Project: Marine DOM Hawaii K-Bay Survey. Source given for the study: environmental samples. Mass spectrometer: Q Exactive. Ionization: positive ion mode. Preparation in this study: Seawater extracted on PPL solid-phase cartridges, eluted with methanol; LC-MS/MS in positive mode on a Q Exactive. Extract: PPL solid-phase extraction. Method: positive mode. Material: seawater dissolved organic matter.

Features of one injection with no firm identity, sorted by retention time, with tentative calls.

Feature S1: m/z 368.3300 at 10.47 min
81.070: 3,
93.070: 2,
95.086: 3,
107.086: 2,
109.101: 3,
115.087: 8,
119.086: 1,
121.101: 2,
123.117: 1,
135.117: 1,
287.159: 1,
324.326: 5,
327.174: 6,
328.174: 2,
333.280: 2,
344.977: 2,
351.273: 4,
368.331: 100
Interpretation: Fragments with one fitting formula: 135.117 C10H15+, 123.117 C9H15+, 121.101 C9H13+, 119.086 C9H11+, 115.087 C5H11N2O+, 109.101 C8H13+, 107.086 C8H11+, 95.086 C7H11+, 93.070 C7H9+, 81.070 C6H9+. No formula scored well. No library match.

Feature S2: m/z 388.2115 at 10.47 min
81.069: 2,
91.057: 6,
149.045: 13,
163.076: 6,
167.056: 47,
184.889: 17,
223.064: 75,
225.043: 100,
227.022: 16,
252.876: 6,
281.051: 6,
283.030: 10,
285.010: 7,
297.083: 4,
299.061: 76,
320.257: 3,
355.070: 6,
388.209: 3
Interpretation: Likely siloxane background ion. (p = 0.95)

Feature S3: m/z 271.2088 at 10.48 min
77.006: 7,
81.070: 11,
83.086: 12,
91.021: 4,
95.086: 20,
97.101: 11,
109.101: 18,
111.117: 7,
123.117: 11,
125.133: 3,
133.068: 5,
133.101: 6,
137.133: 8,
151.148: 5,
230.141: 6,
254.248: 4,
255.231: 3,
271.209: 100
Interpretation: Likely formula C16H30OS ([M+H]+, ion C16H31OS+). (p = 0.85).
Assigned peaks: m/z 77.006 C2H5OS+ (C14H26 lost); m/z 81.070 C6H9+ (C10H22OS lost); m/z 83.086 C6H11+ (C10H20OS lost); m/z 91.021 C3H7OS+ (C13H24 lost); m/z 95.086 C7H11+ (C9H20OS lost); m/z 97.101 C7H13+ (C9H18OS lost); m/z 109.101 C8H13+ (C8H18OS lost); m/z 111.117 C8H15+ (C8H16OS lost); m/z 123.117 C9H15+ (C7H16OS lost); m/z 125.133 C9H17+ (C7H14OS lost); m/z 133.068 C6H13OS+ (C10H18 lost); m/z 133.101 C10H13+ (C6H18OS lost); m/z 137.133 C10H17+ (C6H14OS lost); m/z 151.148 C11H19+ (C5H12OS lost); m/z 271.209 precursor

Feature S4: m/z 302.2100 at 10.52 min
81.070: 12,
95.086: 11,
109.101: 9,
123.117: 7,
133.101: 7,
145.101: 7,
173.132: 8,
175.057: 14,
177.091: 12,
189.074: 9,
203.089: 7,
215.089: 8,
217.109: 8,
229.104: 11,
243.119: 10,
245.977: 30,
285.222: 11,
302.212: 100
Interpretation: Fragments with one fitting formula: 173.132 C13H17+, 145.101 C11H13+, 133.101 C10H13+, 123.117 C9H15+, 109.101 C8H13+, 95.086 C7H11+, 81.070 C6H9+. No formula scored well. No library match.

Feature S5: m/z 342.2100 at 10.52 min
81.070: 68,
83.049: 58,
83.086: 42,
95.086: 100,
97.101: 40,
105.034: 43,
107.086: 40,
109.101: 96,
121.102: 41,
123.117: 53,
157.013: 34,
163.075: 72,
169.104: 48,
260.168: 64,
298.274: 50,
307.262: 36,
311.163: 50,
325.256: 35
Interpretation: Ion formula probably C18H32NO3S+. (p = 0.60).
Assigned peaks: m/z 81.070 C6H9+; m/z 83.049 C5H7O+; m/z 83.086 C6H11+; m/z 95.086 C7H11+; m/z 97.101 C7H13+; m/z 105.034 C7H5O+; m/z 107.086 C8H11+; m/z 109.101 C8H13+; m/z 121.102 C9H13+; m/z 123.117 C9H15+; m/z 163.075 C10H11O2+ (C8H21NOS lost); m/z 169.104 C10H17S+ (C8H15NO3 lost); m/z 260.168 C13H26NO2S+ (C5H6O lost)

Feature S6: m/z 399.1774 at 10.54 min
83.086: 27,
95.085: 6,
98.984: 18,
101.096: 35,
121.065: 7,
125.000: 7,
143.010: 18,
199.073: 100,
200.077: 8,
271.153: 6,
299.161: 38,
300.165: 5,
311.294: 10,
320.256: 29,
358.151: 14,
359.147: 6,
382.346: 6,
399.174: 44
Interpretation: Fragments with one fitting formula: 95.085 C7H11+, 83.086 C6H11+. No formula scored well. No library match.

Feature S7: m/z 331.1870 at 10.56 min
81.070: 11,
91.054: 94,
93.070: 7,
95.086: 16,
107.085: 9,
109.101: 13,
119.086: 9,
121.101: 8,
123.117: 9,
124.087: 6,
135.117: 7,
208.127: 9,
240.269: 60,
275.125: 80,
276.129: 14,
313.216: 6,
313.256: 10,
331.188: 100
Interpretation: Ion formula probably C18H28NaO4+. A better scan would help confirm this. (p = 0.87).
Assigned peaks: m/z 81.070 C6H9+; m/z 91.054 C7H7+; m/z 93.070 C7H9+; m/z 95.086 C7H11+; m/z 107.085 C8H11+; m/z 109.101 C8H13+; m/z 119.086 C9H11+; m/z 121.101 C9H13+; m/z 123.117 C9H15+; m/z 135.117 C10H15+ (C8H13NaO4 lost); m/z 275.125 C14H20NaO4+ (C4H8 lost); m/z 331.188 precursor

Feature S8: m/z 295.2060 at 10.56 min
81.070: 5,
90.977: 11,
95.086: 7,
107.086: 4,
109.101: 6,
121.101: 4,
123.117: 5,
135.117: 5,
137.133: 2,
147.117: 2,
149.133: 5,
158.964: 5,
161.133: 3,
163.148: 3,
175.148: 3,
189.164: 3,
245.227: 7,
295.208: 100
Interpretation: Fragments with one fitting formula: 163.148 C12H19+, 161.133 C12H17+, 149.133 C11H17+, 147.117 C11H15+, 137.133 C10H17+, 135.117 C10H15+, 123.117 C9H15+, 121.101 C9H13+, 109.101 C8H13+, 107.086 C8H11+, 95.086 C7H11+, 81.070 C6H9+. No formula scored well. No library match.

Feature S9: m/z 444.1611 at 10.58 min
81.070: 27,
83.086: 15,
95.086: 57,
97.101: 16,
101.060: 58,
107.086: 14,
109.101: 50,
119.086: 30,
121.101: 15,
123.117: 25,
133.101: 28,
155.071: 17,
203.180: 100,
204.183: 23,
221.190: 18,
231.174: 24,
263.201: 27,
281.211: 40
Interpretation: Fragments with one fitting formula: 133.101 C10H13+, 123.117 C9H15+, 121.101 C9H13+, 119.086 C9H11+, 109.101 C8H13+, 107.086 C8H11+, 97.101 C7H13+, 95.086 C7H11+, 83.086 C6H11+, 81.070 C6H9+. Candidate ion formulas, none certain: C18H26N3O10+ (score 0.25, explains 94%). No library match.

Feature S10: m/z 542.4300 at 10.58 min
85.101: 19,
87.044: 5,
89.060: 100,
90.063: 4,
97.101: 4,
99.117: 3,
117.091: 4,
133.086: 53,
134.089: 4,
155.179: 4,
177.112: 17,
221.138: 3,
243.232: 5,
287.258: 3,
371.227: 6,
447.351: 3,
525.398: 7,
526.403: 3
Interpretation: [M+NH4]+ of C27H56O9; a weak lead is CCCCCCCCCCCOCCOCCOCCOCCOCCOCCOCCOCCO or something close to it. Class: Organooxygen compounds. (p = 0.52).
Candidates for C27H56O9 [M+NH4]+, with the chance of each: 0.52 CCCCCCCCCCCOCCOCCOCCOCCOCCOCCOCCOCCO; 0.48 something else
Assigned peaks: m/z 85.101 C6H13+; m/z 87.044 C4H7O2+; m/z 89.060 C4H9O2+; m/z 97.101 C7H13+; m/z 117.091 C6H13O2+; m/z 133.086 C6H13O3+; m/z 177.112 C8H17O4+; m/z 243.232 C15H31O2+; m/z 371.227 C16H35O9+ (C11H25N lost); m/z 525.398 C27H57O9+ (NH3 lost)

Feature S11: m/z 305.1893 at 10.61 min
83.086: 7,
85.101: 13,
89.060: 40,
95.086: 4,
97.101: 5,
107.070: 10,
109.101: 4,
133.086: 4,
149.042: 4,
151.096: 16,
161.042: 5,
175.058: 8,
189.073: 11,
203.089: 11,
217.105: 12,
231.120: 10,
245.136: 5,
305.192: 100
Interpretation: Fragments with one fitting formula: 109.101 C8H13+, 107.070 C4H11O3+, 97.101 C7H13+, 95.086 C7H11+, 89.060 C4H9O2+, 85.101 C6H13+, 83.086 C6H11+. Commonly read as 89.060 (polyethylene glycol unit), though other structures fit. No formula scored well. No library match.

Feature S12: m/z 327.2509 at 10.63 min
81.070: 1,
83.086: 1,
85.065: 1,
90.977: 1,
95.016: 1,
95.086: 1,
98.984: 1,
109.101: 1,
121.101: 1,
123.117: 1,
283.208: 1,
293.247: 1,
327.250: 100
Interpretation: Composition C19H35O4+; not identified further. A better scan would help confirm this. (p = 0.91).
Assigned peaks: m/z 81.070 C6H9+; m/z 83.086 C6H11+; m/z 85.065 C5H9O+; m/z 95.086 C7H11+; m/z 109.101 C8H13+; m/z 121.101 C9H13+; m/z 123.117 C9H15+; m/z 327.250 precursor

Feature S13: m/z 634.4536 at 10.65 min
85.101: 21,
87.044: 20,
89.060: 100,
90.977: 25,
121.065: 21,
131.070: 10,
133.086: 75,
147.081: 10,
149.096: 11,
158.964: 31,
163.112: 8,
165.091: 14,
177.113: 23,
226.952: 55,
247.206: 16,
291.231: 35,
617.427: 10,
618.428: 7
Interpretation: [M+NH4]+ of C33H60O10; best candidate, uncertain: Nonoxynol-9, CCCCCCCCCc1ccc(OCCOCCOCCOCCOCCOCCOCCOCCOCCO)cc1. Class: Phenol ethers. (p = 0.61).
Candidates for C33H60O10 [M+NH4]+, with the chance of each: 0.61 Nonoxynol-9, CCCCCCCCCc1ccc(OCCOCCOCCOCCOCCOCCOCCOCCOCCO)cc1; 0.06 CCC(C)CCC(CC)c1ccc(OCCOCCOCCOCCOCCOCCOCCOCCOCCO)cc1; 0.05 CCC(C)CC(C)(CC)c1ccc(OCCOCCOCCOCCOCCOCCOCCOCCOCCO)cc1; 0.03 CCCCCCCCCc1ccccc1OCCOCCOCCOCCOCCOCCOCCOCCOCCO; 0.25 something else
Assigned peaks: m/z 85.101 C6H13+; m/z 87.044 C4H7O2+; m/z 89.060 C4H9O2+; m/z 121.065 C8H9O+; m/z 131.070 C6H11O3+; m/z 133.086 C6H13O3+; m/z 147.081 C10H11O+; m/z 149.096 C10H13O+; m/z 163.112 C11H15O+; m/z 165.091 C10H13O2+; m/z 177.113 C8H17O4+; m/z 247.206 C17H27O+; m/z 291.231 C19H31O2+; m/z 617.427 C33H61O10+ (NH3 lost)

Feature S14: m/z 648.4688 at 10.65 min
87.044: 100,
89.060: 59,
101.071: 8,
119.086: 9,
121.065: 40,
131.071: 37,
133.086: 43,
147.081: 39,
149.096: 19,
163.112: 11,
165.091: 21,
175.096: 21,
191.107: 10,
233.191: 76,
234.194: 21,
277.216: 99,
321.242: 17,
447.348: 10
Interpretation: Likely formula C34H62O10 ([M+NH4]+, ion C34H66NO10+). (p = 0.90).
Assigned peaks: m/z 87.044 C4H7O2+; m/z 119.086 C9H11+; m/z 121.065 C8H9O+; m/z 131.071 C6H11O3+; m/z 147.081 C10H11O+; m/z 149.096 C10H13O+; m/z 163.112 C11H15O+; m/z 165.091 C10H13O2+; m/z 175.096 C8H15O4+; m/z 191.107 C12H15O2+; m/z 233.191 C16H25O+; m/z 277.216 C18H29O2+; m/z 321.242 C20H33O3+

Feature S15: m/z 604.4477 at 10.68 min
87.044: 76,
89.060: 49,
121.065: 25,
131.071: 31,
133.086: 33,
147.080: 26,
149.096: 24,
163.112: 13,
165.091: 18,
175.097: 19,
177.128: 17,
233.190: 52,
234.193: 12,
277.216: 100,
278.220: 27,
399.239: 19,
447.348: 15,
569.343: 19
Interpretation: Fragments with one fitting formula: 163.112 C11H15O+, 89.060 C4H9O2+, 87.044 C4H7O2+. Commonly read as 89.060 (polyethylene glycol unit), though other structures fit. No formula scored well. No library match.

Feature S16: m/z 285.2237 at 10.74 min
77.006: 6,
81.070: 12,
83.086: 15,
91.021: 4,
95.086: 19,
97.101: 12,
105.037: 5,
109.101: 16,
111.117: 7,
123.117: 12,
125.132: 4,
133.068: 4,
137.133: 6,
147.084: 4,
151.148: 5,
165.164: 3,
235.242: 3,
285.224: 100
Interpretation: Likely formula C17H32OS ([M+H]+, ion C17H33OS+). (p = 0.90).
Assigned peaks: m/z 77.006 C2H5OS+; m/z 81.070 C6H9+; m/z 83.086 C6H11+; m/z 91.021 C3H7OS+ (C14H26 lost); m/z 95.086 C7H11+ (C10H22OS lost); m/z 97.101 C7H13+ (C10H20OS lost); m/z 105.037 C4H9OS+ (C13H24 lost); m/z 109.101 C8H13+ (C9H20OS lost); m/z 111.117 C8H15+ (C9H18OS lost); m/z 123.117 C9H15+ (C8H18OS lost); m/z 125.132 C9H17+ (C8H16OS lost); m/z 133.068 C6H13OS+ (C11H20 lost); m/z 137.133 C10H17+ (C7H16OS lost); m/z 147.084 C7H15OS+ (C10H18 lost); m/z 151.148 C11H19+ (C6H14OS lost); m/z 165.164 C12H21+ (C5H12OS lost); m/z 235.242 C17H31+ (H2OS lost); m/z 285.224 precursor

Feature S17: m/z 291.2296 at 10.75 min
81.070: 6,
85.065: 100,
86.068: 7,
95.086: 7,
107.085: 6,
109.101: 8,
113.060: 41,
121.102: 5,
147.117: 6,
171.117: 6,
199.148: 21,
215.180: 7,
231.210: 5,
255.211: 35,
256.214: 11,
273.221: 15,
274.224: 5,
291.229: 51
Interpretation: Neutral losses: H2O to 273.221. Candidate ion formulas, none certain: C19H31O2+ (score 0.79, explains 77%). If C19H31O2+: fragment formulas: 273.221 C19H29O+, 255.211 C19H27+, 231.210 C17H27+, 215.180 C16H23+, 147.117 C11H15+, 121.102 C9H13+, 113.060 C6H9O2+, 109.101 C8H13+, 107.085 C8H11+, 95.086 C7H11+, 85.065 C5H9O+, 81.070 C6H9+. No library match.

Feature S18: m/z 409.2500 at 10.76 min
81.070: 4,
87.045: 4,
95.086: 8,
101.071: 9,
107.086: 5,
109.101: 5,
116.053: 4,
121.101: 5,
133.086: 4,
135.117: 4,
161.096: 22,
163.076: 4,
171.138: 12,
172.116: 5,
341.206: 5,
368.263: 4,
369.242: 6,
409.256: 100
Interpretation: Fragments with one fitting formula: 135.117 C10H15+, 121.101 C9H13+, 109.101 C8H13+, 107.086 C8H11+, 101.071 C4H9N2O+, 95.086 C7H11+, 87.045 C4H7O2+, 81.070 C6H9+. No formula scored well. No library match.

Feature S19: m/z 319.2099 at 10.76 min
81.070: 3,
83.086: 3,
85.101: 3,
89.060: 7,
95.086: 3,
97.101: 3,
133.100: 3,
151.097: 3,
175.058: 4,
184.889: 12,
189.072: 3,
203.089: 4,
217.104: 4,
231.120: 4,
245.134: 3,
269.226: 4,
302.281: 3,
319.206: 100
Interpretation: Fragments with one fitting formula: 97.101 C7H13+, 95.086 C7H11+, 89.060 C4H9O2+, 85.101 C6H13+, 83.086 C6H11+, 81.070 C6H9+. Commonly read as 89.060 (polyethylene glycol unit), though other structures fit. No formula scored well. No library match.

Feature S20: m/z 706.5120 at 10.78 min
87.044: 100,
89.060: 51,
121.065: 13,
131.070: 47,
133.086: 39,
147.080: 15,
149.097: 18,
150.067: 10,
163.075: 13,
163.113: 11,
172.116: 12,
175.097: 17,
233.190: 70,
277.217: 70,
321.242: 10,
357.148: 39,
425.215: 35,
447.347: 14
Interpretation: Likely formula C37H68O11 ([M+NH4]+, ion C37H72NO11+). (p = 0.87).
Assigned peaks: m/z 87.044 C4H7O2+; m/z 121.065 C8H9O+; m/z 131.070 C6H11O3+; m/z 147.080 C10H11O+; m/z 149.097 C10H13O+; m/z 163.075 C10H11O2+; m/z 163.113 C11H15O+; m/z 175.097 C8H15O4+; m/z 233.190 C16H25O+; m/z 277.217 C18H29O2+; m/z 321.242 C20H33O3+

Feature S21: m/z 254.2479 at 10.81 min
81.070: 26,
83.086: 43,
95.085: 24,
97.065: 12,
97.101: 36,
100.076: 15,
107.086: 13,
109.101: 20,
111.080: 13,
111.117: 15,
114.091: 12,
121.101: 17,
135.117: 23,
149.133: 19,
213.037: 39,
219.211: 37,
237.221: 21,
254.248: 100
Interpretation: Likely formula C16H31NO ([M+H]+, ion C16H32NO+). Class: Fatty Acyls. (p = 0.72).
Assigned peaks: m/z 81.070 C6H9+ (C10H23NO lost); m/z 83.086 C6H11+ (C10H21NO lost); m/z 95.085 C7H11+ (C9H21NO lost); m/z 97.065 C6H9O+ (C10H23N lost); m/z 97.101 C7H13+ (C9H19NO lost); m/z 100.076 C5H10NO+ (C11H22 lost); m/z 107.086 C8H11+ (C8H21NO lost); m/z 109.101 C8H13+ (C8H19NO lost); m/z 111.080 C7H11O+ (C9H21N lost); m/z 111.117 C8H15+ (C8H17NO lost); m/z 114.091 C6H12NO+ (C10H20 lost); m/z 121.101 C9H13+ (C7H19NO lost); m/z 135.117 C10H15+ (C6H17NO lost); m/z 219.211 C16H27+ (H2O + NH3 lost); m/z 237.221 C16H29O+ (NH3 lost); m/z 254.248 precursor

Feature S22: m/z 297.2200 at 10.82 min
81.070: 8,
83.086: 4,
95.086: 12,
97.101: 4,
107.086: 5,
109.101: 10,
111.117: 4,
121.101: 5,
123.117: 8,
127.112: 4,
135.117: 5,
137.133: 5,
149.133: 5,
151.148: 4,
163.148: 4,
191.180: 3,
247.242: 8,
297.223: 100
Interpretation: Fragments with one fitting formula: 163.148 C12H19+, 151.148 C11H19+, 149.133 C11H17+, 137.133 C10H17+, 135.117 C10H15+, 123.117 C9H15+, 121.101 C9H13+, 111.117 C8H15+, 109.101 C8H13+, 107.086 C8H11+, 97.101 C7H13+, 95.086 C7H11+, 83.086 C6H11+, 81.070 C6H9+. Candidate ion formulas, none certain: C21H29O+ (score 0.49, explains 94%). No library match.

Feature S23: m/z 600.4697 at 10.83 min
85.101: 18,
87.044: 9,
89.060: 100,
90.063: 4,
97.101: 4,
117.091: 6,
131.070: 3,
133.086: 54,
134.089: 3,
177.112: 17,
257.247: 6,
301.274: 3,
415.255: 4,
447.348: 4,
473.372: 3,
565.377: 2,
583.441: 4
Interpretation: Likely formula C30H62O10 ([M+NH4]+, ion C30H66NO10+). Class: Organooxygen compounds. A better scan would help confirm this. (p = 0.91).
Candidates for C30H62O10 [M+NH4]+, with the chance of each: 0.46 CCCCCCCCCCOCC(C)OCC(C)OCCOCCOCCOCCOCCOCCOCCO; 0.03 Polidocanol, CCCCCCCCCCCCOCCOCCOCCOCCOCCOCCOCCOCCOCCO; 0.51 something else
Assigned peaks: m/z 85.101 C6H13+; m/z 87.044 C4H7O2+; m/z 89.060 C4H9O2+; m/z 117.091 C6H13O2+; m/z 133.086 C6H13O3+; m/z 177.112 C8H17O4+; m/z 257.247 C16H33O2+; m/z 415.255 C18H39O10+ (C12H27N lost)

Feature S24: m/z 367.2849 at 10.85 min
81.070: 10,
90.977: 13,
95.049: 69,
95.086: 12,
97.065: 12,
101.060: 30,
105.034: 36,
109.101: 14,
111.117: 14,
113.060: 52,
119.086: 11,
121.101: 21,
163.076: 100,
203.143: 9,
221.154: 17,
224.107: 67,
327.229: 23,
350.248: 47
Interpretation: Ion formula probably C22H39O4+. A better scan would help confirm this. (p = 0.88).
Assigned peaks: m/z 81.070 C6H9+; m/z 95.049 C6H7O+; m/z 95.086 C7H11+; m/z 97.065 C6H9O+; m/z 101.060 C5H9O2+; m/z 105.034 C7H5O+; m/z 109.101 C8H13+; m/z 111.117 C8H15+; m/z 113.060 C6H9O2+; m/z 119.086 C9H11+; m/z 121.101 C9H13+; m/z 163.076 C10H11O2+; m/z 221.154 C14H21O2+ (C8H18O2 lost)

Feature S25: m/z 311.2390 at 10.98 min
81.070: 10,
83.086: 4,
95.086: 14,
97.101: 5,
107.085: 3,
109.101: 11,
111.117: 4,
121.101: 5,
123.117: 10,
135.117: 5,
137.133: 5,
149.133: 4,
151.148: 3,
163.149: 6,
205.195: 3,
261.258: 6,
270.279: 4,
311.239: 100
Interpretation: Fragments with one fitting formula: 163.149 C12H19+, 151.148 C11H19+, 149.133 C11H17+, 137.133 C10H17+, 135.117 C10H15+, 123.117 C9H15+, 121.101 C9H13+, 111.117 C8H15+, 109.101 C8H13+, 107.085 C8H11+, 97.101 C7H13+, 95.086 C7H11+, 83.086 C6H11+, 81.070 C6H9+. Candidate ion formulas, none certain: C19H35OS+ (score 0.11, explains 95%). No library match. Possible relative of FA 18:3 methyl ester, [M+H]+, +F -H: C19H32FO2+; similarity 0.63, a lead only.
